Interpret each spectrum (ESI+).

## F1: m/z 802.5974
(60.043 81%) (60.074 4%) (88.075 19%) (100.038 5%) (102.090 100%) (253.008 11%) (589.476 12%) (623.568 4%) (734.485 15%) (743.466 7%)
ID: By mass alone: 88.075 C4H10NO+, 60.043 C2H6NO+. Formula: undetermined. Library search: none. RT 9.8 min.

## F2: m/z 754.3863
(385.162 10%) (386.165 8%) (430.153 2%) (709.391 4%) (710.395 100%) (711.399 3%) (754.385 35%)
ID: Precursor loses CO2 to 710.395. Candidate ion formulas, none certain: C35H64NO12S2+ 0.42. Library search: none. RT 5.6 min.

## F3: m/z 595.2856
(57.069 24%) (71.084 39%)[C5H11+] (83.085 24%)[C6H11+] (85.096 23%) (176.993 21%)[C3H7NaO5P+] (265.009 100%)[C6H11NaO8P+] (283.019 26%) (313.275 43%) (415.220 36%)[C19H37NaO6P+] (433.226 22%)
ID: Tentatively the lipid LPI 16:0 (C25H49O12P, [M+Na]+). Confidence 0.51. RT 9.8 min.

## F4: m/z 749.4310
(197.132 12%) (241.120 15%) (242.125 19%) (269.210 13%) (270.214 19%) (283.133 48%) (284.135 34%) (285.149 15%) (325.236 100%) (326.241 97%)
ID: Formula: undetermined. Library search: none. RT 5.6 min.

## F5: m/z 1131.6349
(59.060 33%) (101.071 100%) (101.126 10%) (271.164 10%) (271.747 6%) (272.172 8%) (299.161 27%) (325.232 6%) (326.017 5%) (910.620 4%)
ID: By mass alone: 101.071 C4H9N2O+, 59.060 C2H7N2+. Formula: undetermined. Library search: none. RT 6.8 min.

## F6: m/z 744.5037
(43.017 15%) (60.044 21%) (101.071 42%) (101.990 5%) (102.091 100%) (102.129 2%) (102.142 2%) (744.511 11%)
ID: By mass alone: 102.091 C5H12NO+, 101.071 C4H9N2O+, 60.044 C2H6NO+, 43.017 C2H3O+. Formula: undetermined. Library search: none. RT 6.7 min.

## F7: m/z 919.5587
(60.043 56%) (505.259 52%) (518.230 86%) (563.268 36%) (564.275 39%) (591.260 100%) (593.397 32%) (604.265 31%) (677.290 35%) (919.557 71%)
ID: Formula: undetermined. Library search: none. RT 9.1 min.

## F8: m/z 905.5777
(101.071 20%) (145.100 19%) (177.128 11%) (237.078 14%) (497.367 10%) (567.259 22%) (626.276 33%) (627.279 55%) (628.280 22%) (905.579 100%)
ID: By mass alone: 145.100 C11H13+, 101.071 C4H9N2O+. Formula: undetermined. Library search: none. RT 7.7 min.

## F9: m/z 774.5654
(184.072 16%)[C5H15NO4P+] (756.553 100%)[C42H79NO8P+] (757.556 7%) (774.565 55%)[C42H81NO9P+ (precursor)]
ID: C42H81NO9P+; most likely C42H80NO9P as [M+H]+. No structure assigned. Confidence 0.78. RT 5.4 min.

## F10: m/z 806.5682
(79.052 9%) (86.096 20%)[C5H12N+] (146.981 100%)[C2H5NaO4P+] (149.987 6%) (163.149 10%) (265.249 7%)[C16H34NaO+] (623.500 54%) (747.497 10%) (790.405 10%) (806.565 13%)[C44H82NNaO8P+ (precursor)]
ID: Tentative composition C44H82NNaO8P+. Confidence 0.63. RT 9.8 min.

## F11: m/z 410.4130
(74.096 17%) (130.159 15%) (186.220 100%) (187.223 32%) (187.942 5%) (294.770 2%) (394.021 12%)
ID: By mass alone: 130.159 C8H20N+, 74.096 C4H12N+. Formula: undetermined. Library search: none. RT 9.5 min.

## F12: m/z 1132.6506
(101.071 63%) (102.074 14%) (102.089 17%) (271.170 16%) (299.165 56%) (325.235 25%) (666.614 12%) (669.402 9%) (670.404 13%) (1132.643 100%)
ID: By mass alone: 101.071 C4H9N2O+. Formula: undetermined. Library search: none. RT 6.8 min.

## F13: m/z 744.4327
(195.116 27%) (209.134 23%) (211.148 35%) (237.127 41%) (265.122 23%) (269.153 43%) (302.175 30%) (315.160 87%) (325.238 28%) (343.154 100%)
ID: Candidate ion formulas, none certain: C41H62NO11+ 0.52. Under C41H62NO11+: assigned ions: 343.154 C20H23O5+, 325.238 C19H33O4+, 315.160 C19H23O4+, 302.175 C18H24NO3+, 269.153 C18H21O2+, 265.122 C18H17O2+, 237.127 C17H17O+, 211.148 C16H19+, 195.116 C15H15+. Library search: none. RT 5.3 min.

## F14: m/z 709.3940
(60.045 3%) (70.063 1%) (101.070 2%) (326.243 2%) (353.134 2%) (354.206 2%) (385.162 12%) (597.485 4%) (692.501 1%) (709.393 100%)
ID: By mass alone: 101.070 C4H9N2O+, 60.045 C2H6NO+. Formula: undetermined. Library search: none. RT 6.3 min.

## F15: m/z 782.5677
(144.858 2%) (184.073 41%)[C5H15NO4P+] (327.018 4%) (599.474 5%) (599.501 4%)[C39H67O4+] (648.457 2%)[C34H67NO8P+] (723.490 7%) (739.450 2%) (747.918 5%) (782.567 100%)[C44H81NO8P+ (precursor)]
ID: Tentatively the lipid PC 36:4 (C44H80NO8P, [M+H]+). Confidence 0.57. RT 9.8 min.

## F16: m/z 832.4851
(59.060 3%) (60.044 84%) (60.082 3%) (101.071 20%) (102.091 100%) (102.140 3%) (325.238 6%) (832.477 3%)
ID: By mass alone: 102.091 C5H12NO+, 101.071 C4H9N2O+, 60.044 C2H6NO+. Formula: undetermined. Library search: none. RT 5.6 min.

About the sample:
Source: Thapsia garganica
Preparation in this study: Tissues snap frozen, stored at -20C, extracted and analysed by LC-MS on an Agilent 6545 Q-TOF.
Data set: Thapsia Chemical Defense
